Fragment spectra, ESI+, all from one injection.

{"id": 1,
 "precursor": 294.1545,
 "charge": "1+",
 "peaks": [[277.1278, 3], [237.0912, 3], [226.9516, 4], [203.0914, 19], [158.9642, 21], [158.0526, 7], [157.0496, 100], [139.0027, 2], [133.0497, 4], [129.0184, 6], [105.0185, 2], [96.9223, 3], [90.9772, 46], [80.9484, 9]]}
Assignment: Likely Triethyl citrate, CCOC(=O)CC(O)(CC(=O)OCC)C(=O)OCC (C12H20O7, [M+NH4]+). Confidence 0.89. It comes off at 3.6 min.
Peak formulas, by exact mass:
  m/z 129.0184 C5H5O4+
  m/z 133.0497 C5H9O4+
  m/z 157.0496 C7H9O4+
  m/z 203.0914 C9H15O5+ (C3H9NO2 lost)
Possible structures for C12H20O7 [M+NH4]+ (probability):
  Triethyl citrate, CCOC(=O)CC(O)(CC(=O)OCC)C(=O)OCC 89%
  none of these 11%

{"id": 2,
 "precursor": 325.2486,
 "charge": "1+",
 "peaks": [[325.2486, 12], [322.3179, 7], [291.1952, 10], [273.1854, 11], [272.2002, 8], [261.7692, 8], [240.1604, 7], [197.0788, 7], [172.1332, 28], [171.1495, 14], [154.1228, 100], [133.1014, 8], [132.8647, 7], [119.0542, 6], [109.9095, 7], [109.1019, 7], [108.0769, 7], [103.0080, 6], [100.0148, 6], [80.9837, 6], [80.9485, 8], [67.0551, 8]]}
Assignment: C18H33N2O3+; most likely C18H32N2O3 as [M+H]+. No structure assigned. Confidence 0.85. It comes off at 3.6 min.
Peak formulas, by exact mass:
  m/z 67.0551 C5H7+
  m/z 109.1019 C8H13+
  m/z 133.1014 C10H13+
  m/z 154.1228 C9H16NO+
  m/z 171.1495 C9H19N2O+
  m/z 172.1332 C9H18NO2+
  m/z 240.1604 C13H22NO3+ (C5H11N lost)
  m/z 325.2486 C18H33N2O3+ (precursor)
Possible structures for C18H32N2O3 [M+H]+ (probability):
  CC1(CNC(=O)NCC2(CC(=O)O)CCCCC2)CCCCC1 (in silico) 10%
  none of these 90%

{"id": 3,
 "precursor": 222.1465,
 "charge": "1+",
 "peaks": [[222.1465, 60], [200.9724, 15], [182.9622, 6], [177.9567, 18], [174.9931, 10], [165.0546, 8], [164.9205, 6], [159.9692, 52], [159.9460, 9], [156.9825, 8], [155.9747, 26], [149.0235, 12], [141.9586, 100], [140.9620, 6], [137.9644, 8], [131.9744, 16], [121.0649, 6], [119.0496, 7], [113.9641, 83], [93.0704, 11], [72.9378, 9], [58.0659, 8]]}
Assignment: Reads as inorganic or metal-containing ion. Confidence 0.80. It comes off at 3.7 min.

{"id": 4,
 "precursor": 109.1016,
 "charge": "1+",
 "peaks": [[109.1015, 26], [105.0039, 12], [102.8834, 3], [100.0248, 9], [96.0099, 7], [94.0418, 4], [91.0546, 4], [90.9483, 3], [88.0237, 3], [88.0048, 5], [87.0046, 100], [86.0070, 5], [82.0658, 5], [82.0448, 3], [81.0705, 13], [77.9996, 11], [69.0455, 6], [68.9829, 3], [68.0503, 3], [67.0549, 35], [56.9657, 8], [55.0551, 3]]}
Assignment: Ion formula C8H13+; adduct and structure open. Possibly formed in the source. It comes off at 3.7 min.

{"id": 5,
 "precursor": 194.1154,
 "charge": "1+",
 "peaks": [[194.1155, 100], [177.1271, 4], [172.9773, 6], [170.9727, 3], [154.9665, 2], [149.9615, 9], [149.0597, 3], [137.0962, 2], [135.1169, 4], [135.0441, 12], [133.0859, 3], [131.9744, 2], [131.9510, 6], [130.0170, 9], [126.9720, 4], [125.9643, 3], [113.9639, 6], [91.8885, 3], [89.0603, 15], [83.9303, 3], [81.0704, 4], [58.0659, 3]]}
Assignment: Reads as inorganic or metal-containing ion. This scan alone may not settle the call. Confidence 0.78. It comes off at 3.7 min.

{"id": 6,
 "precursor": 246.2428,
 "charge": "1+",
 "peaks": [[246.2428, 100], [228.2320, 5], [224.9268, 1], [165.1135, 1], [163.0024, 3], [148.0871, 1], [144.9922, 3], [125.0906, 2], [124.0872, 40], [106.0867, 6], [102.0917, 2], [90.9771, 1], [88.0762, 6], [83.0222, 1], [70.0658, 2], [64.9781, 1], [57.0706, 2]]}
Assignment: Ion formula C14H32NO2+; adduct and structure open. This scan alone may not settle the call. It comes off at 3.7 min.

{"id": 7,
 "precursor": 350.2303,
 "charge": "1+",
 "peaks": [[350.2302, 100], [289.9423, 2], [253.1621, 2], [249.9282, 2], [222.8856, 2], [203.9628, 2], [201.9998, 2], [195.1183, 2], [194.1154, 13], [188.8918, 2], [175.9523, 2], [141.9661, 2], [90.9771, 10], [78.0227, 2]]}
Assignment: Ion formula C18H33NNaO4+; adduct and structure open. This scan alone may not settle the call. It comes off at 3.7 min.

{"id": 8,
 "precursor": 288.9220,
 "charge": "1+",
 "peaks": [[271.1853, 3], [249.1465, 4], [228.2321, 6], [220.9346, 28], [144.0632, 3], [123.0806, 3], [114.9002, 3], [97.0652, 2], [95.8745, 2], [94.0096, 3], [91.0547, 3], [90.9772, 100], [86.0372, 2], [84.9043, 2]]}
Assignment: Reads as inorganic or metal-containing ion. Confidence 0.80. It comes off at 3.7 min.

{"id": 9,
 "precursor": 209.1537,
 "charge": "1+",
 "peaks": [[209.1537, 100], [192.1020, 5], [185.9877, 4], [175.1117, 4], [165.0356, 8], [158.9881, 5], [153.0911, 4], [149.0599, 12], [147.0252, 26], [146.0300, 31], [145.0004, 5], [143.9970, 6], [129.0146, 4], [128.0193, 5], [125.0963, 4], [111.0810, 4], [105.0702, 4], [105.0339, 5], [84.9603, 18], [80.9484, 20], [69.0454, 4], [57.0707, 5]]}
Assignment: Ion formula C13H21O2+; adduct and structure open. This scan alone may not settle the call. Much of the strong signal is not assigned to this ion. It comes off at 3.7 min.

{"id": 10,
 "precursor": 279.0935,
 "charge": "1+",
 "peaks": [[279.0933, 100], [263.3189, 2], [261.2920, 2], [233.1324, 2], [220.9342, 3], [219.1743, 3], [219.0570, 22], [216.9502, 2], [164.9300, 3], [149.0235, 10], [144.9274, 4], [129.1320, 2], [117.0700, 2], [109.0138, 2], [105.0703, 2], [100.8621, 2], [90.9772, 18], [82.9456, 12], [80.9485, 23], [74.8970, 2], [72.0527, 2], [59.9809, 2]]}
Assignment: Ion formula C18H16OP+; adduct and structure open. This scan alone may not settle the call. It comes off at 3.7 min.

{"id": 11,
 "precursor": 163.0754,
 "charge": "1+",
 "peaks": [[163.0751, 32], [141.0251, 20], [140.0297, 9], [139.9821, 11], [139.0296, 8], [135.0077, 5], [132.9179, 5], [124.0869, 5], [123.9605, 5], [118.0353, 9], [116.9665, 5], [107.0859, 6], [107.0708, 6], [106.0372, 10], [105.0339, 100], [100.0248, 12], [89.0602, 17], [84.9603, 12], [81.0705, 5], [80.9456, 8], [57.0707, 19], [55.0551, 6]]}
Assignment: C10H11O2+; most likely C10H10O2 as [M+H]+. No structure assigned. Confidence 0.86. It comes off at 3.8 min.
Peak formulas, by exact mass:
  m/z 55.0551 C4H7+
  m/z 81.0705 C6H9+ (C4H2O2 lost)
  m/z 105.0339 C7H5O+ (C3H6O lost)
  m/z 107.0859 C8H11+ (C2O2 lost)
  m/z 163.0751 C10H11O2+ (precursor)
Possible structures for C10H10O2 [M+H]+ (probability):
  Allyl benzoate, C=CCOC(=O)c1ccccc1 24%
  Benzoylacetone, CC(=O)CC(=O)c1ccccc1 14%
  5-methylidene-4-oxatricyclo[5.2.1.02,6]dec-8-en-3-one, C=C1OC(=O)C2C3C=CC(C3)C12 6%
  none of these 56%

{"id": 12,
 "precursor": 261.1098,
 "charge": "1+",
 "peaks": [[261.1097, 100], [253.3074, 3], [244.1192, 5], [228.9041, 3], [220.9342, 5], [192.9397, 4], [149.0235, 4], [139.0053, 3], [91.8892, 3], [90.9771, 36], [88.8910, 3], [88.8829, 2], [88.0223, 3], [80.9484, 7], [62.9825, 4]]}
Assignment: Ion formula C13H18NaO4+; adduct and structure open. This ion alone may not settle the call. It comes off at 3.8 min.

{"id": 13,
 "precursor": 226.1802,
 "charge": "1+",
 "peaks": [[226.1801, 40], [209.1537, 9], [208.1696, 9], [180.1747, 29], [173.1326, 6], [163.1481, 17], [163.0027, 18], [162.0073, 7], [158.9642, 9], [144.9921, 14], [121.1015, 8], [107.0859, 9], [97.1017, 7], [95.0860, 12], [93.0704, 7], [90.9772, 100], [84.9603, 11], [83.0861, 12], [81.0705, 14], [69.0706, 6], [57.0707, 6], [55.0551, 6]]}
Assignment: Tentative composition C13H24NO2+. Much of the strong signal is not assigned to this ion. It comes off at 3.8 min.

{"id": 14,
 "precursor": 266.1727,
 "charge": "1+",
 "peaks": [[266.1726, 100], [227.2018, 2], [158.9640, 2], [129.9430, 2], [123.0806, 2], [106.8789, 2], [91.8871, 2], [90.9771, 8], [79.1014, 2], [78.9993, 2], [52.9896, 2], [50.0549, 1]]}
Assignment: Ion formula C13H25NNaO3+; adduct and structure open. This ion alone may not settle the call. It comes off at 3.8 min.

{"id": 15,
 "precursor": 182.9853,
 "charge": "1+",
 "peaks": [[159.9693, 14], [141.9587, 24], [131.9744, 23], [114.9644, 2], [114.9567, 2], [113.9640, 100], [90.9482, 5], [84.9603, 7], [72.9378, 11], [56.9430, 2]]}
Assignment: Reads as inorganic or metal-containing ion. Confidence 0.80. It comes off at 3.9 min.

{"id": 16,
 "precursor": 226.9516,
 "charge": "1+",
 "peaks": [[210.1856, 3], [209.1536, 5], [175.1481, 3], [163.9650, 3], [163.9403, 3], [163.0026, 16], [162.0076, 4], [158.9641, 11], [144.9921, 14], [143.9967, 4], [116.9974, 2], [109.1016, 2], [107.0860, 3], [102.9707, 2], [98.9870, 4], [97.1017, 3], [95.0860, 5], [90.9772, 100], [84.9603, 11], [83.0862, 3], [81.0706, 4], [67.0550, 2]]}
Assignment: Reads as inorganic or metal-containing ion. Confidence 0.80. It comes off at 3.9 min.

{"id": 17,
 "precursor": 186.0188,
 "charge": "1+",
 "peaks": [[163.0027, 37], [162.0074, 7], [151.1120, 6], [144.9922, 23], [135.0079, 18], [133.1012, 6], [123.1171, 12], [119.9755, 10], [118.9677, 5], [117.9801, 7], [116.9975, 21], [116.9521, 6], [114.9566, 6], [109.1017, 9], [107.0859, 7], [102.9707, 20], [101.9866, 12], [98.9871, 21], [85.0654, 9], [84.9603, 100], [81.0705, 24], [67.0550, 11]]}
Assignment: No annotation. It comes off at 3.9 min.

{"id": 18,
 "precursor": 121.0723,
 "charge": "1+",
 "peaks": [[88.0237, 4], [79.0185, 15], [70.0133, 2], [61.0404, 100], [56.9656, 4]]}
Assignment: Tentative composition C2H9N4O2+. Confidence 0.90. It comes off at 3.9 min.

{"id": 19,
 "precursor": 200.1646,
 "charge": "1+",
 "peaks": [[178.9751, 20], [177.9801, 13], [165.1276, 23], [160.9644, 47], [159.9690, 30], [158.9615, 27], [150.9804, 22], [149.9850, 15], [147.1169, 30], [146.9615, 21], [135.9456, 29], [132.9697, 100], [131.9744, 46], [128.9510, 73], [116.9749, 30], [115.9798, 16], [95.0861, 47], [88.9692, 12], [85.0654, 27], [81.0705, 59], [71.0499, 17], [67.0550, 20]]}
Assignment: Tentative composition C11H22NO2+. Much of the strong signal is not assigned to this ion. It comes off at 3.9 min.

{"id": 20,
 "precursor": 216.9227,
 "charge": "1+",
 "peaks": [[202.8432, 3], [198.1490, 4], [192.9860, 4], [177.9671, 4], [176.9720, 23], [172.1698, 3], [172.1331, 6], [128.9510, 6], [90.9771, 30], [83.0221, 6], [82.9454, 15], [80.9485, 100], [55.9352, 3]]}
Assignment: Reads as salt cluster ion (C2O2ClF3Na3+). Confidence 0.97. It comes off at 4.0 min.

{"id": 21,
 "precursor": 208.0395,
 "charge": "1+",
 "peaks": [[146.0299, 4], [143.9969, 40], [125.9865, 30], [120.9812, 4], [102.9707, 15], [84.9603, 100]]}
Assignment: Reads as calcium adduct ion (CaC7H10N3O2+). Confidence 0.80. It comes off at 4.0 min.

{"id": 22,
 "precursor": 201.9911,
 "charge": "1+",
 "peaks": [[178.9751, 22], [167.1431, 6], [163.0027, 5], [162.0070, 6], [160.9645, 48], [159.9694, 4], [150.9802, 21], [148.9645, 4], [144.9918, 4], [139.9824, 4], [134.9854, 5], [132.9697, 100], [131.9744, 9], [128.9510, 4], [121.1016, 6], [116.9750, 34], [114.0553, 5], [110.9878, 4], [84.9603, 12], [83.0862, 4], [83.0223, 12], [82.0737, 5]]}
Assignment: Reads as inorganic or metal-containing ion. Confidence 0.80. It comes off at 4.0 min.

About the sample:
MS platform: Q Exactive
Study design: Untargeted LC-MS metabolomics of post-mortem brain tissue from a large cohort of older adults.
Run type: blank
Dataset: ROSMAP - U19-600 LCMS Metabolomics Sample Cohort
